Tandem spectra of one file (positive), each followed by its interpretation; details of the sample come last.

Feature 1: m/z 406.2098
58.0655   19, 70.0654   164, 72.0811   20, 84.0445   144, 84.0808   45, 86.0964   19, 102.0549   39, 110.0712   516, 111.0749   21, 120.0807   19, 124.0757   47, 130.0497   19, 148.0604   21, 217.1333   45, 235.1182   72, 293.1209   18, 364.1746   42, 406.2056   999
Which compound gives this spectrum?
Small ions: 124.0757 C7H10NO+, 110.0712 C5H8N3+, 102.0549 C4H8NO2+, 84.0808 C5H10N+, 84.0445 C4H6NO+, 70.0654 C4H8N+. No formula scored well. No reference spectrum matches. It comes off at 2.1 min.

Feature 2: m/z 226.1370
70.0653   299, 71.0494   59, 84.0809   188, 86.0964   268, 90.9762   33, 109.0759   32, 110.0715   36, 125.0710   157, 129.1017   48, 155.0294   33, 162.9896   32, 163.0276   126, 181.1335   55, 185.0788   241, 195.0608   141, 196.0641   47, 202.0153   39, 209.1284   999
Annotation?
Small ions: 86.0964 C5H12N+, 84.0809 C5H10N+, 70.0653 C4H8N+. No formula scored well. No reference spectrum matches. It comes off at 2.1 min.

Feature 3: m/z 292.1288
60.0448   217 <C2H6NO+>, 70.0654   215 <C4H8N+>, 84.0809   82 <C5H10N+>, 86.0964   187 <C5H12N+>, 115.0502   112 <C4H7N2O2+ loss of C10H11NO2>, 129.1022   92 <C6H13N2O+ loss of C8H5NO3>, 131.0015   111, 132.0807   117 <C9H10N+ loss of C5H8N2O4>, 136.0757   80 <C8H10NO+ loss of C6H8N2O3>, 146.0599   115 <C9H8NO+ loss of C5H10N2O3>, 149.0121   243, 163.0279   135, 167.0221   93, 188.0705   999 <C11H10NO2+ loss of C3H8N2O2>, 205.0972   432 <C11H13N2O2+ loss of C3H5NO2>, 219.0537   237, 246.1232   95 <C13H16N3O2+ loss of CH2O2>, 292.1282   175 <C14H18N3O4+ (precursor)>
What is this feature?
[M+H]+ of C14H17N3O4; probably NC(CO)C(=O)NC(Cc1c[nH]c2ccccc12)C(=O)O or a near isomer. Likely class: Carboxylic acids and derivatives. Estimated probability 0.71. It comes off at 2.1 min.
Candidates for C14H17N3O4 [M+H]+, with the chance of each: NC(CO)C(=O)NC(Cc1c[nH]c2ccccc12)C(=O)O: 71%; none of these: 29%

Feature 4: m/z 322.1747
55.0547   21, 60.0560   83, 70.0654   162 <C4H8N+>, 72.0810   430 <C4H10N+>, 112.0868   40, 115.0864   34, 116.0705   70 <C5H10NO2+>, 120.0807   999 <C8H10N+>, 121.0842   36, 157.1084   20, 158.0923   93 <C6H12N3O2+ loss of C10H12O2>, 175.1189   333, 190.0974   108 <C10H12N3O+ loss of C6H12O3>, 219.1492   263 <C13H19N2O+ loss of C3H5NO3>, 223.1077   167 <C11H15N2O3+ loss of C5H9NO>, 247.1436   60 <C14H19N2O2+ loss of C2H5NO2>, 287.1493   24, 305.1602   71
Annotation?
[M+H]+ of C16H23N3O4; a weak lead is Val-Phe-Gly, CC(C)C(N)C(=O)NC(Cc1ccccc1)C(=O)NCC(=O)O or something close to it. Likely class: Polypeptides. Estimated probability 0.53. It comes off at 2.2 min.
Candidates for C16H23N3O4 [M+H]+, with the chance of each: Val-Phe-Gly, CC(C)C(N)C(=O)NC(Cc1ccccc1)C(=O)NCC(=O)O: 53%; none of these: 47%

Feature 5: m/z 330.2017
70.0654   999 <C4H8N+>, 74.0602   143 <C3H8NO+>, 84.0444   117 <C4H6NO+>, 84.0808   114 <C5H10N+>, 86.0964   246 <C5H12N+>, 106.0495   51 <C3H8NO3+>, 129.1021   73 <C6H13N2O+>, 153.1021   76 <C8H13N2O+ loss of C7H15NO4>, 163.0274   76, 170.0599   64 <C11H8NO+ loss of C4H20N2O4>, 171.1125   260 <C8H15N2O2+ loss of C7H13NO3>, 188.1277   80 <C9H18NO3+ loss of C6H10N2O2>, 199.1075   215 <C9H15N2O3+ loss of C6H13NO2>, 229.1545   632 <C11H21N2O3+ loss of C4H7NO2>, 250.0624   62, 274.9742   84, 292.9848   67, 330.2014   191 <C15H28N3O5+ (precursor)>
What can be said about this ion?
Likely formula C15H27N3O5 ([M+H]+, ion C15H28N3O5+). Likely class: Carboxylic acids and derivatives. Estimated probability 0.98. It comes off at 2.2 min.
Candidates for C15H27N3O5 [M+H]+, with the chance of each: Thr-Pro-Ile, CCC(C)C(NC(=O)C1CCCN1C(=O)C(N)C(C)O)C(=O)O: 27%; Thr-Pro-Leu, CC(C)CC(NC(=O)C1CCCN1C(=O)C(N)C(C)O)C(=O)O: 15%; none of these: 58%

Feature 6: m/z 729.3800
70.0654   999 <C4H8N+>, 86.0963   177 <C5H12N+>, 148.0606   65 <C5H10NO4+>, 166.1858   40, 167.0815   193 <C8H11N2O2+>, 184.1096   134, 185.1649   52 <C10H21N2O+>, 212.1030   516 <C9H14N3O3+>, 281.1240   85, 299.1346   227, 325.1512   72, 370.1743   57, 517.2270   272
Which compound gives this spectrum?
Likely formula C31H52N8O12 ([M+H]+, ion C31H53N8O12+). Estimated probability 0.86. It comes off at 2.2 min.

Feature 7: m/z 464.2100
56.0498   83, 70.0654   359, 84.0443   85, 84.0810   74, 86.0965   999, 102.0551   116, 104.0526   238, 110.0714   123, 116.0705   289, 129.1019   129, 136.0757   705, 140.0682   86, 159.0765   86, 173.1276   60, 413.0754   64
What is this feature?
Small ions: 159.0765 C6H11N2O3+, 136.0757 C8H10NO+, 116.0705 C5H10NO2+, 110.0714 C5H8N3+, 102.0551 C4H8NO2+, 86.0965 C5H12N+, 84.0810 C5H10N+, 84.0443 C4H6NO+, 70.0654 C4H8N+, 56.0498 C3H6N+. No formula scored well. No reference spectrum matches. It comes off at 2.3 min.

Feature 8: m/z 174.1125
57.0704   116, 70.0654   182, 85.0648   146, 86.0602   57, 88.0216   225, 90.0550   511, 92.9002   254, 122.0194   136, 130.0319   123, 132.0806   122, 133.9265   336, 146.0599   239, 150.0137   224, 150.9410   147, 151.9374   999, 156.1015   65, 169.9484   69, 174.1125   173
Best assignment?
Likely formula C8H15NO3 ([M+H]+, ion C8H16NO3+). Much of the strong signal is not assigned to this ion. It comes off at 2.3 min.

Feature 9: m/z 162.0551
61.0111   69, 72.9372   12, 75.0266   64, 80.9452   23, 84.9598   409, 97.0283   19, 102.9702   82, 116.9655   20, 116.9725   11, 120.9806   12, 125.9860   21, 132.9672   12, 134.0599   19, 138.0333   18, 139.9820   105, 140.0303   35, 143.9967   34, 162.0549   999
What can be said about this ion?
Reads as metal adduct ion. Estimated probability 0.53. It comes off at 2.3 min.

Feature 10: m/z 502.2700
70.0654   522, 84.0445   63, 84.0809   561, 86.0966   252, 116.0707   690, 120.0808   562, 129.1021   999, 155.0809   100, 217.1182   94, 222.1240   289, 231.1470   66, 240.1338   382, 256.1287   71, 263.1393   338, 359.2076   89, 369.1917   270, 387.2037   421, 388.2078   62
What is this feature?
Small ions: 129.1021 C6H13N2O+, 120.0808 C8H10N+, 116.0707 C5H10NO2+, 86.0966 C5H12N+, 84.0809 C5H10N+, 84.0445 C4H6NO+, 70.0654 C4H8N+. No formula scored well. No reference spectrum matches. It comes off at 2.3 min.

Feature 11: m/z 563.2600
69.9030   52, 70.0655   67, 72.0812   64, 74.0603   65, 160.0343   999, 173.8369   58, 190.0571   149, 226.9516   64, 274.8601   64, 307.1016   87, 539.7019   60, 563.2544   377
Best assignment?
Small ions: 74.0603 C3H8NO+, 72.0812 C4H10N+, 70.0655 C4H8N+. No formula scored well. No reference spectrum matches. It comes off at 2.4 min.

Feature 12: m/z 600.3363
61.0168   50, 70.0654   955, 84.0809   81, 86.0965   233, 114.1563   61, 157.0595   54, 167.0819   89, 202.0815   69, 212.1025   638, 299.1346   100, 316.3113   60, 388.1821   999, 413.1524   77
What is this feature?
Small ions: 167.0819 C8H11N2O2+, 86.0965 C5H12N+, 84.0809 C5H10N+, 70.0654 C4H8N+. No formula scored well. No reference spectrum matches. It comes off at 2.4 min.

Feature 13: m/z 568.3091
70.0654   377 <C4H8N+>, 84.0446   72 <C4H6NO+>, 86.0965   197 <C5H12N+>, 101.0710   77 <C4H9N2O+>, 116.0706   146 <C5H10NO2+>, 181.0606   67 <C8H9N2O3+>, 197.1037   33, 198.0872   95 <C8H12N3O3+>, 208.0715   25, 213.1232   999 <C10H17N2O3+>, 214.1267   58, 225.0982   167 <C9H13N4O3+>, 226.0819   126 <C9H12N3O4+>, 243.1086   249 <C9H15N4O4+>, 311.1706   38, 338.1819   63, 339.1678   25, 356.1925   165 <C15H26N5O5+>
Annotation?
[M+H]+ of C25H41N7O8; a weak lead is CCC(C)C(NC(=O)C(CC(N)=O)NC(=O)C(N)CCC(N)=O)C(=O)N1CCCC1C(=O)N1CCCC1C(=O)O or something close to it. Likely class: Polypeptides. Estimated probability 0.52. It comes off at 2.4 min.
Candidates for C25H41N7O8 [M+H]+, with the chance of each: CCC(C)C(NC(=O)C(CC(N)=O)NC(=O)C(N)CCC(N)=O)C(=O)N1CCCC1C(=O)N1CCCC1C(=O)O: 22%; CC(C)CC(NC(=O)C(CC(N)=O)NC(=O)C(N)CCC(N)=O)C(=O)N1CCCC1C(=O)N1CCCC1C(=O)O (in silico): 4%; none of these: 74%

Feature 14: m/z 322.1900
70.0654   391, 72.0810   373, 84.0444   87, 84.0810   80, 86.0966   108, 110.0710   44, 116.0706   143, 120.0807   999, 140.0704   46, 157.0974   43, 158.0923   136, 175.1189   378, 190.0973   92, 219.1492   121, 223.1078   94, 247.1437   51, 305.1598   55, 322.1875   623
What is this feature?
Small ions: 158.0923 C6H12N3O2+, 120.0807 C8H10N+, 116.0706 C5H10NO2+, 86.0966 C5H12N+, 84.0810 C5H10N+, 84.0444 C4H6NO+, 72.0810 C4H10N+, 70.0654 C4H8N+. No formula scored well. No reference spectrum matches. It comes off at 2.4 min.

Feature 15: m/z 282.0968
70.0653   291 <C4H8N+>, 72.0808   107 <C4H10N+>, 84.0444   68 <C4H6NO+ loss of C9H10O5>, 84.0807   73 <C5H10N+ loss of C8H6O6>, 86.0965   117 <C5H12N+ loss of C8H4O6>, 101.0233   161 <C4H5O3+ loss of C9H11NO3>, 110.0712   148, 116.0707   58 <C5H10NO2+ loss of C8H6O4>, 119.0491   72 <C8H7O+ loss of C5H9NO5>, 123.0441   49 <C7H7O2+ loss of C6H9NO4>, 136.0756   999 <C8H10NO+ tyrosine immonium>, 147.0440   47 <C9H7O2+ loss of C4H9NO4>, 165.0545   309 <C9H9O3+ loss of C4H7NO3>, 182.0805   194 <C9H12NO3+ loss of C4H4O3>, 195.1122   47, 218.0813   335 <C12H12NO3+ loss of CH2O2 + H2O>, 236.0919   166 <C12H14NO4+ loss of CH2O2>, 259.0397   72
Identity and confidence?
[M+H]+ of C13H15NO6, probably O=C(O)CCC(=O)NC(Cc1ccc(O)cc1)C(=O)O. Estimated probability 0.71. It comes off at 2.5 min.
Candidates for C13H15NO6 [M+H]+, with the chance of each: O=C(O)CCC(=O)NC(Cc1ccc(O)cc1)C(=O)O: 71%; none of these: 29%

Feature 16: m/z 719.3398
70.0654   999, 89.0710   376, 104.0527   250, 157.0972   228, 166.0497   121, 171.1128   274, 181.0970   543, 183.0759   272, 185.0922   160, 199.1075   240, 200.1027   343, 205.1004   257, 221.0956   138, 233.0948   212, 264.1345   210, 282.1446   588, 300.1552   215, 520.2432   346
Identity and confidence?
Small ions: 171.1128 C8H15N2O2+, 157.0972 C7H13N2O2+, 89.0710 C3H9N2O+, 70.0654 C4H8N+. No formula scored well. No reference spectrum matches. It comes off at 2.5 min.

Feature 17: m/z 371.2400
60.0559   59, 70.0654   883 <C4H8N+>, 72.0810   215 <C4H10N+>, 84.0811   158 <C5H10N+>, 86.0965   142 <C5H12N+>, 110.0712   127 <C5H8N3+>, 116.0705   180 <C5H10NO2+>, 118.0860   139 <C5H12NO2+>, 129.1023   150 <C6H13N2O+>, 158.0927   122 <C6H12N3O2+>, 169.1333   273 <C9H17N2O+>, 175.1188   641 <C6H15N4O2+ loss of C10H16N2O2>, 197.1294   117 <C10H17N2O2+ loss of C6H14N4O2>, 235.1187   49, 254.1610   70 <C11H20N5O2+ loss of C5H11NO2>, 257.1602   52 <C11H21N4O3+ loss of C5H10N2O>, 274.1867   48 <C11H24N5O3+ loss of C5H7NO>, 371.2398   999 <C16H31N6O4+ (precursor)>
Best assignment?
[M+H]+ of C16H30N6O4; a weak lead is prolylvalylarginine, CC(C)C(NC(=O)C1CCCN1)C(=O)NC(CCCN=C(N)N)C(=O)O or something close to it. Estimated probability 0.62. It comes off at 2.5 min.
Candidates for C16H30N6O4 [M+H]+, with the chance of each: prolylvalylarginine, CC(C)C(NC(=O)C1CCCN1)C(=O)NC(CCCN=C(N)N)C(=O)O: 62%; none of these: 38%

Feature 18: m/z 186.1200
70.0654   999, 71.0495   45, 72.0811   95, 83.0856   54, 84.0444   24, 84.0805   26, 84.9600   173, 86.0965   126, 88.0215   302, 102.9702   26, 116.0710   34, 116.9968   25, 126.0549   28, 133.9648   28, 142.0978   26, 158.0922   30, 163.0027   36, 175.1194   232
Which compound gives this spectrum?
Small ions: 86.0965 C5H12N+, 72.0811 C4H10N+. No formula scored well. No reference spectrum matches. It comes off at 2.5 min.

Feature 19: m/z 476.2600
70.0653   128 <C4H8N+>, 84.0446   43 <C4H6NO+>, 84.0809   67 <C5H10N+>, 86.0963   227 <C5H12N+>, 101.0712   38, 110.0712   999 <C5H8N3+>, 120.0803   49 <C8H10N+>, 129.1023   61 <C6H13N2O+>, 155.0929   370 <C6H11N4O+>, 221.1021   55, 229.1541   41 <C11H21N2O3+>, 248.1137   146 <C11H14N5O2+>, 249.0979   226 <C11H13N4O3+>, 266.1245   456 <C11H16N5O3+>, 322.1775   34, 328.1426   34, 339.2021   41 <C16H27N4O4+ loss of C6H7N3O>, 476.2631   39 <C22H34N7O5+ (precursor)>
Annotation?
Likely formula C22H33N7O5 ([M+H]+, ion C22H34N7O5+). Estimated probability 0.71. It comes off at 2.6 min.
Candidates for C22H33N7O5 [M+H]+, with the chance of each: CC(C)CC1NC(=O)C2CCCN2C(=O)C(CCC(N)=O)NC(=O)C(Cc2cnc[nH]2)NC1=O (in silico): 6%; CCC(C)C1NC(=O)C2CCCN2C(=O)C(CCC(N)=O)NC(=O)C(Cc2cnc[nH]2)NC1=O (in silico): 6%; none of these: 88%

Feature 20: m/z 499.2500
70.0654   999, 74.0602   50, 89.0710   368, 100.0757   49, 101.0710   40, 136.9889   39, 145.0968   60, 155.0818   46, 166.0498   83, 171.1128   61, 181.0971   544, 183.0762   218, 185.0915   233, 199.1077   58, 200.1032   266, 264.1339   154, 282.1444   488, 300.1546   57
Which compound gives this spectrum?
Small ions: 171.1128 C8H15N2O2+, 145.0968 C6H13N2O2+, 89.0710 C3H9N2O+, 74.0602 C3H8NO+, 70.0654 C4H8N+. No formula scored well. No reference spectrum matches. It comes off at 2.6 min.

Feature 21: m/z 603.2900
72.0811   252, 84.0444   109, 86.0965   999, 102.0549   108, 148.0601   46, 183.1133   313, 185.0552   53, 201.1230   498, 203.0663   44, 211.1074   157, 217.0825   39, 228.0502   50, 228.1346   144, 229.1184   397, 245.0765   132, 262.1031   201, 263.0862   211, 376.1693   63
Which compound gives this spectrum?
Small ions: 102.0549 C4H8NO2+, 86.0965 C5H12N+, 84.0444 C4H6NO+, 72.0811 C4H10N+. No formula scored well. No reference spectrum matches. It comes off at 2.6 min.

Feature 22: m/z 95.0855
53.0390   36 <C4H5+ loss of C3H6>, 54.9475   20, 55.0547   226 <C4H7+ loss of C3H4>, 56.9652   40, 65.0389   35 <C5H5+ loss of C2H6>, 67.0545   838 <C5H7+ loss of C2H4>, 68.0496   25, 70.9420   27, 71.0294   247, 72.0280   145, 72.9374   75, 80.0346   76, 81.0333   19, 87.0041   29, 90.9477   22, 93.0697   157, 95.0855   999 <C7H11+ (precursor)>
Identity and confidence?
Ion formula probably C7H11+. This scan alone may not settle the call. Estimated probability 0.88. It comes off at 2.6 min.

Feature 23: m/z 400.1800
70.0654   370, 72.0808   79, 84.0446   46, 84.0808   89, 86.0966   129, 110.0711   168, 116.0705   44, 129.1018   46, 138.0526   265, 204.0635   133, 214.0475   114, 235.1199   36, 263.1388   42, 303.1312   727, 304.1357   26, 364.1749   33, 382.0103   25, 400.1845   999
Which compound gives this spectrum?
Small ions: 116.0705 C5H10NO2+, 110.0711 C5H8N3+, 86.0966 C5H12N+, 84.0808 C5H10N+, 84.0446 C4H6NO+, 72.0808 C4H10N+, 70.0654 C4H8N+. No formula scored well. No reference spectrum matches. It comes off at 2.7 min.

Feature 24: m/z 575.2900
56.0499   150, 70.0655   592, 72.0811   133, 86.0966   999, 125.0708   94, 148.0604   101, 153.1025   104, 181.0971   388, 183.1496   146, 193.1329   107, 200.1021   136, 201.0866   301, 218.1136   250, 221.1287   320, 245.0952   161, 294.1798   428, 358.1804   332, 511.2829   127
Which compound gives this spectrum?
Small ions: 153.1025 C8H13N2O+, 148.0604 C5H10NO4+, 125.0708 C6H9N2O+, 86.0966 C5H12N+, 72.0811 C4H10N+, 70.0655 C4H8N+, 56.0499 C3H6N+. No formula scored well. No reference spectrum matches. It comes off at 2.7 min.

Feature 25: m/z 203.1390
69.0700   43 <C5H9+ loss of C4H10N2O3>, 75.0555   218 <C2H7N2O+ loss of C7H12O2>, 86.0965   999 <C5H12N+ loss of C4H7NO3>, 87.0997   36, 143.1179   917 <C7H15N2O+ loss of C2H4O2>, 144.1216   41, 146.1175   426 <C7H16NO2+ loss of C2H3NO>, 171.1126   28, 203.1390   36 <C9H19N2O3+ (precursor)>
What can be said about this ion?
[M+H]+ of C9H18N2O3; a weak lead is methyl (2S)-2-[(2-aminoacetyl)amino]-4-methylpentanoate, COC(=O)C(CC(C)C)NC(=O)CN or something close to it. Likely class: Carboxylic acids and derivatives. Estimated probability 0.65. It comes off at 2.7 min.
Candidates for C9H18N2O3 [M+H]+, with the chance of each: methyl (2S)-2-[(2-aminoacetyl)amino]-4-methylpentanoate, COC(=O)C(CC(C)C)NC(=O)CN: 65%; methyl (2S,3S)-2-[(2-aminoacetyl)amino]-3-methylpentanoate, CCC(C)C(NC(=O)CN)C(=O)OC: 3%; none of these: 32%

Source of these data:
Source given for the study: food fermentation metagenome
Acquired on: Q Exactive
Preparation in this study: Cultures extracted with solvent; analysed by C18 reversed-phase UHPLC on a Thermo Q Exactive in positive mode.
Method: C18 RP-UHPLC positive, Q Exactive
Study: cheese cultures - Jan 2018
